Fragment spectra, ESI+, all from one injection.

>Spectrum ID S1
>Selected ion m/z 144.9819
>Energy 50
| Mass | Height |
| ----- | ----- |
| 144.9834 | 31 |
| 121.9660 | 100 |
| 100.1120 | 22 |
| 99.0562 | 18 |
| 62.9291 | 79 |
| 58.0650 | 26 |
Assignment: Likely inorganic or metal-containing ion. This scan alone may not settle the call. Estimated probability 0.78. The spectrum may be mixed. Retention time: 1078 s.

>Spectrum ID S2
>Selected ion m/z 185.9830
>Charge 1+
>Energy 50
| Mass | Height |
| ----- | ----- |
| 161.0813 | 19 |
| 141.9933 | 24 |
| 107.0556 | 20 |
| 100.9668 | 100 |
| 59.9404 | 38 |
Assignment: Likely inorganic or metal-containing ion. This scan alone may not settle the call. Estimated probability 0.78. Retention time: 1079 s.

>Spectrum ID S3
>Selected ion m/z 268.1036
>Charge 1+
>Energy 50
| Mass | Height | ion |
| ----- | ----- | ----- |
| 236.7594 | 15 |  |
| 136.0618 | 100 | C5H6N5+ loss of C5H8O4 |
| 115.9923 | 16 |  |
| 114.9741 | 15 |  |
Assignment: Best ion formula, uncertain: C10H14N5O4+. Estimated probability 0.89. Retention time: 1079 s.
Candidates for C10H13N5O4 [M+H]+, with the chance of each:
  0.15 2-(hydroxymethyl)-5-(2-imino-1H-purin-9-yl)oxolane-3,4-diol, N=c1nc2c(c[nH]1)ncn2C1OC(CO)C(O)C1O
  0.06 Adenosine, Nc1ncnc2c1ncn2C1OC(CO)C(O)C1O
  0.04 2-(6-aminopurin-9-yl)oxane-3,4,5-triol, Nc1ncnc2c1ncn2C1OCC(O)C(O)C1O
  0.04 Nc1nncc2c1ncn2C1OC(CO)C(O)C1O
  0.71 other

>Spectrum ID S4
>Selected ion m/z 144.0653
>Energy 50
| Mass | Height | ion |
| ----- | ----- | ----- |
| 144.0654 | 100 | precursor |
| 98.0603 | 43 | C5H8NO+ loss of CH2O2 |
| 72.0808 | 84 | C4H10N+ loss of C2O3 |
Assignment: C6H10NO3+; most likely C6H9NO3 as [M+H]+. No structure assigned. This scan alone may not settle the call. Estimated probability 0.82. The spectrum may be mixed. Retention time: 1079 s.
Candidates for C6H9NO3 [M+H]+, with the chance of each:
  0.20 Trimethadione, CN1C(=O)OC(C)(C)C1=O
  0.80 other

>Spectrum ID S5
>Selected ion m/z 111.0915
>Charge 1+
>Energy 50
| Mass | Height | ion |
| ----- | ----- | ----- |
| 111.0915 | 100 | precursor |
| 70.0650 | 18 | C4H8N+ loss of C2H3N |
| 42.0338 | 2 | C2H4N+ loss of C4H7N |
Assignment: Ion formula C6H11N2+; adduct and structure open. This scan alone may not settle the call. Estimated probability 0.97. Retention time: 1079 s.

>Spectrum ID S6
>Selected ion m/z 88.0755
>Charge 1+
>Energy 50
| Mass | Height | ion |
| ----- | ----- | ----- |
| 88.0756 | 100 | precursor |
| 70.0650 | 53 | C4H8N+ loss of H2O |
| 43.0178 | 20 | C2H3O+ loss of C2H7N |
Assignment: C4H10NO+; most likely C4H9NO as [M+H]+. No structure assigned. Estimated probability 0.88. Retention time: 1079 s.
Candidates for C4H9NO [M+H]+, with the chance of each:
  0.24 Dimethylacetamide, CC(=O)N(C)C
  0.07 3-aminobutan-2-one, CC(=O)C(C)N
  0.04 pyrrolidin-3-ol, OC1CCNC1
  0.03 2-(1-Aziridinyl)ethanol, OCCN1CC1
  0.62 other

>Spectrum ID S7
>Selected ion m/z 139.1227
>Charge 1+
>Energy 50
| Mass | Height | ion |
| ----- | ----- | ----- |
| 139.1229 | 100 | precursor |
| 118.8492 | 7 |  |
| 111.0920 | 12 | C6H11N2+ loss of C2H4 |
| 98.0969 | 14 | C6H12N+ loss of C2H3N |
| 97.0762 | 7 | C5H9N2+ loss of C3H6 |
| 92.1103 | 15 |  |
| 70.0650 | 9 | C4H8N+ loss of C4H7N |
Assignment: Ion formula C8H15N2+; adduct and structure open. Estimated probability 1.00. Retention time: 1080 s.

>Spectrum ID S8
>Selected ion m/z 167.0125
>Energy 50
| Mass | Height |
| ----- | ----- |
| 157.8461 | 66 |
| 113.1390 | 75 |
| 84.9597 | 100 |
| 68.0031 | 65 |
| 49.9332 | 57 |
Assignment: Likely inorganic or metal-containing ion. Estimated probability 0.65. The spectrum may be mixed. Retention time: 1080 s.

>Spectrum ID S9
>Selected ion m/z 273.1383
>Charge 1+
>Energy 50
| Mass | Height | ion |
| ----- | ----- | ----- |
| 187.0634 | 36 |  |
| 180.0810 | 100 | C13H10N+ loss of C6H7N |
| 167.0729 | 48 | C12H9N+• |
| 92.0475 | 41 |  |
| 63.9393 | 47 |  |
Assignment: Ion formula C19H17N2+; adduct and structure open. This scan alone may not settle the call. Estimated probability 0.93. Retention time: 1080 s.

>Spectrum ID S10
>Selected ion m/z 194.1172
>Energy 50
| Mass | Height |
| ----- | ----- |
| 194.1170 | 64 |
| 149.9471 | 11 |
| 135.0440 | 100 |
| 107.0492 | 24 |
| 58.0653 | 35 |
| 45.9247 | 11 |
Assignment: Losses from the precursor: C3H9N to 135.0440. Low-mass fragments fit 107.0492 C7H7O+, 58.0653 C3H8N+. Retention time: 1081 s.

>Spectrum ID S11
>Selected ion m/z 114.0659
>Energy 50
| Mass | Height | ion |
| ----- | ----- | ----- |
| 114.0659 | 100 | precursor |
| 86.0713 | 8 | C3H8N3+ loss of CO |
| 86.0600 | 8 |  |
| 72.0805 | 21 |  |
| 70.0652 | 5 |  |
| 44.0494 | 75 | C2H6N+ loss of C2H2N2O |
| 43.0178 | 6 | C2H3O+ loss of C2H5N3 |
Assignment: [M+H]+ of C4H7N3O, probably Creatinine, CN1CC(=O)NC1=N. Class: Carboxylic acids and derivatives. Estimated probability 0.87. Retention time: 1081 s.
Candidates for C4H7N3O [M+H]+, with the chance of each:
  0.87 Creatinine, CN1CC(=O)NC1=N
  0.13 other

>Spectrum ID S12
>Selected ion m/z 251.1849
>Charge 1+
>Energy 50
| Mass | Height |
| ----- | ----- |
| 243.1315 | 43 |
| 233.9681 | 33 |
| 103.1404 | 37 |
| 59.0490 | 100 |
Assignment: Best ion formula, uncertain: C12H27O5+. Much of the strong signal is not assigned to this ion. Retention time: 1082 s.

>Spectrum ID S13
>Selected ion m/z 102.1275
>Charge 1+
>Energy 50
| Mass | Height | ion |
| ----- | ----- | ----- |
| 102.1276 | 100 | precursor |
| 74.0964 | 12 | C4H12N+ loss of C2H4 |
| 58.0652 | 9 | C3H8N+ loss of C3H8 |
| 46.0650 | 7 | C2H8N+ loss of C4H8 |
Assignment: [M+H]+ of C6H15N, probably Triethylamine, CCN(CC)CC. Estimated probability 0.71. Retention time: 1082 s.
Candidates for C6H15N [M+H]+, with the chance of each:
  0.71 Triethylamine, CCN(CC)CC
  0.29 other

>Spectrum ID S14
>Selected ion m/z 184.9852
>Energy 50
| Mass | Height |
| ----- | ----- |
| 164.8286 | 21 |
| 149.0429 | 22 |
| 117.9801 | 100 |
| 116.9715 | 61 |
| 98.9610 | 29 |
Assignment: Likely inorganic or metal-containing ion. Estimated probability 0.65. Retention time: 1082 s.

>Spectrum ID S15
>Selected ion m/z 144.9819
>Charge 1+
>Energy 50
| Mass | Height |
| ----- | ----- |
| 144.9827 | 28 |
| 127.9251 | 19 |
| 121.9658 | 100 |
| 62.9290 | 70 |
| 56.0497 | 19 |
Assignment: Likely inorganic or metal-containing ion. Estimated probability 0.65. Retention time: 1082 s.

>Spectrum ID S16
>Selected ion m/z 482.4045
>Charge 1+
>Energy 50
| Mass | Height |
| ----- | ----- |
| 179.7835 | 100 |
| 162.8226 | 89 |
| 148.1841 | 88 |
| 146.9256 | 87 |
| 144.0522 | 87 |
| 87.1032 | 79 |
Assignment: Best ion formula, uncertain: C25H56NO7+. This scan alone may not settle the call. Much of the strong signal is not assigned to this ion. Retention time: 1083 s.

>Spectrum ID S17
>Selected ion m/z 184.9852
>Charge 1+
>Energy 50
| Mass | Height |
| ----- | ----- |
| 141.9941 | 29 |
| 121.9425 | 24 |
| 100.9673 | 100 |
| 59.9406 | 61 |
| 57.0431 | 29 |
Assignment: Likely inorganic or metal-containing ion. Estimated probability 0.80. Retention time: 1083 s.

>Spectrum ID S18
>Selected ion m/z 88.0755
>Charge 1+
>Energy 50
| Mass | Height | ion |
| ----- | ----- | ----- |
| 88.0756 | 100 | precursor |
| 70.0650 | 57 | C4H8N+ loss of H2O |
| 43.0178 | 24 | C2H3O+ loss of C2H7N |
| 41.9656 | 8 |  |
Assignment: C4H10NO+; most likely C4H9NO as [M+H]+. No structure assigned. Estimated probability 0.87. Retention time: 1084 s.
Candidates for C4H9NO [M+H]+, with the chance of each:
  0.10 3-aminobut-3-en-2-ol, C=C(N)C(C)O
  0.05 2-(1-Aziridinyl)ethanol, OCCN1CC1
  0.03 (1-methylaziridin-2-yl)methanol, CN1CC1CO
  0.82 other

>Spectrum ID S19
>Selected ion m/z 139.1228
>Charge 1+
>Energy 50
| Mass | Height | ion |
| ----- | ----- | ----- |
| 139.1229 | 100 | precursor |
| 98.0967 | 10 | C6H12N+ loss of C2H3N |
| 92.1103 | 14 |  |
| 70.0655 | 6 | C4H8N+ loss of C4H7N |
Assignment: Ion formula C8H15N2+; adduct and structure open. Estimated probability 0.99. Retention time: 1084 s.

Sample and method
Organism: Homo sapiens (uninfected)
Mass spectrometer: Thermo Orbitrap Exploris 240
Time: 12 h
Dose: 41 µM
Material: red blood cells
Health: uninfected
This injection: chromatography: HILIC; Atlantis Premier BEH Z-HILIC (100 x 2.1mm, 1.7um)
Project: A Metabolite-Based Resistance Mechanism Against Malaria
